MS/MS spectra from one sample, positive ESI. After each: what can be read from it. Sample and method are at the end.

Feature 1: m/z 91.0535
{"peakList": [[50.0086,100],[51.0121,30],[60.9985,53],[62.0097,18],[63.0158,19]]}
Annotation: Ion formula C7H7+; adduct and structure open. This scan alone may not settle the call. Some main peaks are unassigned, so the spectrum may be mixed. Retention time: 72 s.

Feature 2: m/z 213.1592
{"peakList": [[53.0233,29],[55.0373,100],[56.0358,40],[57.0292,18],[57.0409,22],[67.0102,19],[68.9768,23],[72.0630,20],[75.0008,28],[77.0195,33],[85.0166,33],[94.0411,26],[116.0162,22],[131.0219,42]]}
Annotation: Ion formula probably C11H21N2O2+. This scan alone may not settle the call. Some main peaks are unassigned, so the spectrum may be mixed. Retention time: 81 s.

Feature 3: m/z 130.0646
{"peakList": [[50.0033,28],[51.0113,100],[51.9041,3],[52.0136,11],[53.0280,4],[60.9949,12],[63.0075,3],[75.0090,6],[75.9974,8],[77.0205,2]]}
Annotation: Tentatively Quinoline, c1ccc2ncccc2c1 (C9H7N, [M+H]+). This scan alone may not settle the call. Confidence 0.69. Retention time: 84 s.
Peak formulas, by exact mass: 50.0033 = C3N+ (loss of C6H8)
Possible structures for C9H7N [M+H]+ (probability): Quinoline, c1ccc2ncccc2c1: 0.69 | Isoquinoline, c1ccc2cnccc2c1: 0.06 | none of these: 0.25

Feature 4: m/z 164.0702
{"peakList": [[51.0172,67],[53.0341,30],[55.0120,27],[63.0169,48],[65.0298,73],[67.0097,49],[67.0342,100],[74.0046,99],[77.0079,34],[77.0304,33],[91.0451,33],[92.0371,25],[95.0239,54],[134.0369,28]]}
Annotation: Ion formula probably C9H10NO2+. This scan alone may not settle the call. Some main peaks are unassigned, so the spectrum may be mixed. Retention time: 70 s.

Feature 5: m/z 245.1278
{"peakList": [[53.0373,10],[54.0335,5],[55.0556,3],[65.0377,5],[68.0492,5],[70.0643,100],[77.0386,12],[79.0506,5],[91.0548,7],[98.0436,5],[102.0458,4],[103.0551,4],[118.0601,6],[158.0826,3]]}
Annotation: Tentatively cyclo(L-Phe-D-Pro), O=C1NC(Cc2ccccc2)C(=O)N2CCCC12 or a related isomer (C14H16N2O2, [M+H]+). Confidence 0.68. Retention time: 82 s.
Peak formulas, by exact mass: 103.0551 = C8H7+ | 91.0548 = C7H7+ | 77.0386 = C6H5+ | 70.0643 = C4H8N+ | 68.0492 = C4H6N+ | 65.0377 = C5H5+ | 54.0335 = C3H4N+ | 53.0373 = C4H5+
Possible structures for C14H16N2O2 [M+H]+ (probability): cyclo(L-Phe-D-Pro), O=C1NC(Cc2ccccc2)C(=O)N2CCCC12: 0.68 | none of these: 0.32

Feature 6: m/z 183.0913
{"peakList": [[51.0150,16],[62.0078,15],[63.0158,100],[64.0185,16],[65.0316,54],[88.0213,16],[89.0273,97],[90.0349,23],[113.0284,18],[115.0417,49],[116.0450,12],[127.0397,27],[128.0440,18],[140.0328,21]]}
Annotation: Ion formula probably C12H11N2+. This scan alone may not settle the call. Some main peaks are unassigned, so the spectrum may be mixed. Retention time: 70 s.

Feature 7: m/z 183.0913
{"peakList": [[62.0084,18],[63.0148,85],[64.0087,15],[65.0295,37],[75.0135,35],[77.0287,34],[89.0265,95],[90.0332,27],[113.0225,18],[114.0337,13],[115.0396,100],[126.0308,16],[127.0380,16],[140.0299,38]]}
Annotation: Ion formula C12H11N2+; adduct and structure open. This scan alone may not settle the call. Some main peaks are unassigned, so the spectrum may be mixed. Retention time: 73 s.

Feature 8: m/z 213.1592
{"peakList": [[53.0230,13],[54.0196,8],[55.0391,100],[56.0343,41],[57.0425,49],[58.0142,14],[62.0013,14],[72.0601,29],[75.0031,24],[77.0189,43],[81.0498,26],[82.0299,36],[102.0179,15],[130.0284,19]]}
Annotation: Ion formula probably C11H21N2O2+. This scan alone may not settle the call. Some main peaks are unassigned, so the spectrum may be mixed. Retention time: 80 s.

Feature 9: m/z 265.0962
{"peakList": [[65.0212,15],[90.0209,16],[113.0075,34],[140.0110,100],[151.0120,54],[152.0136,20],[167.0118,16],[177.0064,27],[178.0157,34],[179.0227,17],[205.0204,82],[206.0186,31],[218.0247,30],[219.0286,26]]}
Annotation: Ion formula probably C16H13N2O2+. This scan alone may not settle the call. Some main peaks are unassigned, so the spectrum may be mixed. Retention time: 80 s.

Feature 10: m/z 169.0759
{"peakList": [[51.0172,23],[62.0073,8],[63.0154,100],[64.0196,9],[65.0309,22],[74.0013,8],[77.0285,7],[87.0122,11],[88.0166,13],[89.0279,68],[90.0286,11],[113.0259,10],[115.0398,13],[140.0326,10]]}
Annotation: Ion formula C11H9N2+; adduct and structure open. This scan alone may not settle the call. Some main peaks are unassigned, so the spectrum may be mixed. Retention time: 69 s.

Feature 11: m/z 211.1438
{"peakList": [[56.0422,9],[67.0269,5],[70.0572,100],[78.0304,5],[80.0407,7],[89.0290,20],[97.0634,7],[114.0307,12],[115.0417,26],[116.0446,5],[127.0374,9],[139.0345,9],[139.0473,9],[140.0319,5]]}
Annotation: Ion formula probably C11H19N2O2+. This scan alone may not settle the call. Some main peaks are unassigned, so the spectrum may be mixed. Retention time: 71 s.

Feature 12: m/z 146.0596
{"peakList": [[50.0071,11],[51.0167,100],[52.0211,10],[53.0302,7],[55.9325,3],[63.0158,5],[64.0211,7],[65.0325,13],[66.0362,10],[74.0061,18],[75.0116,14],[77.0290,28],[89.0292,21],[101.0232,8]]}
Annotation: Ion formula C9H8NO+; adduct and structure open. Some main peaks are unassigned, so the spectrum may be mixed. Retention time: 69 s.

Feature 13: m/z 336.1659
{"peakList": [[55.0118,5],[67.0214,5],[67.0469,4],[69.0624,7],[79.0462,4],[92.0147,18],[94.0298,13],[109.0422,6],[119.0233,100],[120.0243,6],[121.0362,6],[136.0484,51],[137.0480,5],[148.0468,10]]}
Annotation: Ion formula probably C15H22N5O4+. This scan alone may not settle the call. Confidence 0.85. Retention time: 74 s.
Peak formulas, by exact mass: 94.0298 = C5H4NO+

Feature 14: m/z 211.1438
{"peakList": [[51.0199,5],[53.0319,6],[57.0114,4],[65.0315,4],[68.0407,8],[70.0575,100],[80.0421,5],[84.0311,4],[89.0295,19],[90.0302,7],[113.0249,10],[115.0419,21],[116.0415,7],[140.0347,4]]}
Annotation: Ion formula probably C11H19N2O2+. This scan alone may not settle the call. Some main peaks are unassigned, so the spectrum may be mixed. Retention time: 71 s.

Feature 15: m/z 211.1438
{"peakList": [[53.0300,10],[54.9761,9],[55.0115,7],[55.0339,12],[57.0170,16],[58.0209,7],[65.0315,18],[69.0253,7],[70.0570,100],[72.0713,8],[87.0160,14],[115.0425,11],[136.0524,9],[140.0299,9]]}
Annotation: Ion formula probably C11H19N2O2+. This scan alone may not settle the call. Some main peaks are unassigned, so the spectrum may be mixed. Retention time: 72 s.

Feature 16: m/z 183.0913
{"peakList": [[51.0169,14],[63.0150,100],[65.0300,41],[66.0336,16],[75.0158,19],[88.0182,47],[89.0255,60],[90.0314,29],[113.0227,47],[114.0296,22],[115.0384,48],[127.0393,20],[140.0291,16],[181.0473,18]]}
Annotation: Ion formula C12H11N2+; adduct and structure open. This scan alone may not settle the call. Some main peaks are unassigned, so the spectrum may be mixed. Retention time: 72 s.

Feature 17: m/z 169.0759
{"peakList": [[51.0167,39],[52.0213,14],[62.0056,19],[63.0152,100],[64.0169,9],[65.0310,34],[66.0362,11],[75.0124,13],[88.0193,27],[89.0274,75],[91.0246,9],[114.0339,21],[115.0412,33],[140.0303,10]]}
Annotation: Ion formula C11H9N2+; adduct and structure open. This scan alone may not settle the call. Some main peaks are unassigned, so the spectrum may be mixed. Retention time: 70 s.

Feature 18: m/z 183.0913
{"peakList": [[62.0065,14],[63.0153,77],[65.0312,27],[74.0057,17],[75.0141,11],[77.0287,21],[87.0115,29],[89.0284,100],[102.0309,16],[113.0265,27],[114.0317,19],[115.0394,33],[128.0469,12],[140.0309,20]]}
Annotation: Ion formula C12H11N2+; adduct and structure open. This scan alone may not settle the call. Some main peaks are unassigned, so the spectrum may be mixed. Retention time: 72 s.

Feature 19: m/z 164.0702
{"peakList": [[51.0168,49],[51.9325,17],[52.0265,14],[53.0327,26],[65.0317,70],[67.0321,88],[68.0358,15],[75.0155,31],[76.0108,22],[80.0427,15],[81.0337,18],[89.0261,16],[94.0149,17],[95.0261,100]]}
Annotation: Ion formula probably C9H10NO2+. This scan alone may not settle the call. Some main peaks are unassigned, so the spectrum may be mixed. Retention time: 70 s.

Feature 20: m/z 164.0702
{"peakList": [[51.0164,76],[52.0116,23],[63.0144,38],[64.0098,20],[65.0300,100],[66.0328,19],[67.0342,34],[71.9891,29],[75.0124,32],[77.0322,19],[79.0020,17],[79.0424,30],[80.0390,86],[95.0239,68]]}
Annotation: Ion formula probably C9H10NO2+. This scan alone may not settle the call. Some main peaks are unassigned, so the spectrum may be mixed. Retention time: 71 s.

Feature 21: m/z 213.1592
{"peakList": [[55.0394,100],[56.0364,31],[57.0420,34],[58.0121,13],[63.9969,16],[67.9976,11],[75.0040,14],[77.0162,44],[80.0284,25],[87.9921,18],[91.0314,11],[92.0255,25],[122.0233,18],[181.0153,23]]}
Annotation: Ion formula probably C11H21N2O2+. This scan alone may not settle the call. Some main peaks are unassigned, so the spectrum may be mixed. Retention time: 81 s.

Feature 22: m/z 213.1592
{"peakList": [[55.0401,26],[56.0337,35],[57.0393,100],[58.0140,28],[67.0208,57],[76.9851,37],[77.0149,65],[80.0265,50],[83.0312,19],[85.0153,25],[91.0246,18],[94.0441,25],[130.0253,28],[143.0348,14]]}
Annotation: Ion formula probably C11H21N2O2+. This scan alone may not settle the call. Some main peaks are unassigned, so the spectrum may be mixed. Retention time: 81 s.

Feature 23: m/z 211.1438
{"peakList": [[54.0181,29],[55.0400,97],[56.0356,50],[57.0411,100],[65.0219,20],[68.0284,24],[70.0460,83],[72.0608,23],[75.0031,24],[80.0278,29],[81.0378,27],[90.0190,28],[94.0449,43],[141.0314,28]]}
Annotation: Ion formula probably C11H19N2O2+. This scan alone may not settle the call. Some main peaks are unassigned, so the spectrum may be mixed. Retention time: 79 s.

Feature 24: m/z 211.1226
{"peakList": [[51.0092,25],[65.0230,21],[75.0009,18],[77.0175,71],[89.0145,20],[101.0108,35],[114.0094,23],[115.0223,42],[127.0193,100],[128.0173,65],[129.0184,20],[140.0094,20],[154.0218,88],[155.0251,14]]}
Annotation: Ion formula C14H15N2+; adduct and structure open. This scan alone may not settle the call. Some main peaks are unassigned, so the spectrum may be mixed. Retention time: 84 s.

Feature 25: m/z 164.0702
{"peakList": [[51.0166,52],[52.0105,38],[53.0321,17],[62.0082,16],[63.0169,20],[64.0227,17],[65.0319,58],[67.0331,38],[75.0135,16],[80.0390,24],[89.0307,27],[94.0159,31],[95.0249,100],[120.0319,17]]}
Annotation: Ion formula probably C9H10NO2+. This ion alone may not settle the call. Some main peaks are unassigned, so the spectrum may be mixed. Retention time: 70 s.

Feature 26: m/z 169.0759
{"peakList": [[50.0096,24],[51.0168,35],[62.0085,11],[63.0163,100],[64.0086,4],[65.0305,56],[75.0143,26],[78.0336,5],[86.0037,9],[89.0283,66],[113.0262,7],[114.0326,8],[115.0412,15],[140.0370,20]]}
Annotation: Ion formula C11H9N2+; adduct and structure open. This scan alone may not settle the call. Some main peaks are unassigned, so the spectrum may be mixed. Retention time: 70 s.

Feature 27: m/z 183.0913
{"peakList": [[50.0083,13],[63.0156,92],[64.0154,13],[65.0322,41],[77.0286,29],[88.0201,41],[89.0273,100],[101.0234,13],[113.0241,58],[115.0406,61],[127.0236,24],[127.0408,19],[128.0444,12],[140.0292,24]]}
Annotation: Ion formula C12H11N2+; adduct and structure open. This scan alone may not settle the call. Some main peaks are unassigned, so the spectrum may be mixed. Retention time: 72 s.

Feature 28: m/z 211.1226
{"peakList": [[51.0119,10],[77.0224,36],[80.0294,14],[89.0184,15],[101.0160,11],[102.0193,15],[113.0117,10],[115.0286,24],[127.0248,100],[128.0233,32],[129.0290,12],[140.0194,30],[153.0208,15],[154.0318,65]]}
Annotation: Ion formula C14H15N2+; adduct and structure open. This scan alone may not settle the call. Some main peaks are unassigned, so the spectrum may be mixed. Retention time: 84 s.

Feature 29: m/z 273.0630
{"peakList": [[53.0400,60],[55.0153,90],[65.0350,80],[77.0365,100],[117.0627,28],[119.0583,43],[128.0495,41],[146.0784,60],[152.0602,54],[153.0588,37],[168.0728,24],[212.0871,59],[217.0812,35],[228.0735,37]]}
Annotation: Low-mass fragments fit 128.0495 C9H6N+, 53.0400 C4H5+. Retention time: 82 s.

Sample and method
Organism or sample type: Antarctic bacteria
Mass spectrometer: Agilent QTOF
Preparation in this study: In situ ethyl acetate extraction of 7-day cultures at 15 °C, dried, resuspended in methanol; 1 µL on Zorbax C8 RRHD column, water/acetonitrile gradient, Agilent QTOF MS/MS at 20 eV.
Medium: M2
Treatment: sodium nitroprusside (SNP)
Project: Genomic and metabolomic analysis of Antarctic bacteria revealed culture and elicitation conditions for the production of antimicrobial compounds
Keywords: Metabolome, Antarctic, Bacteria
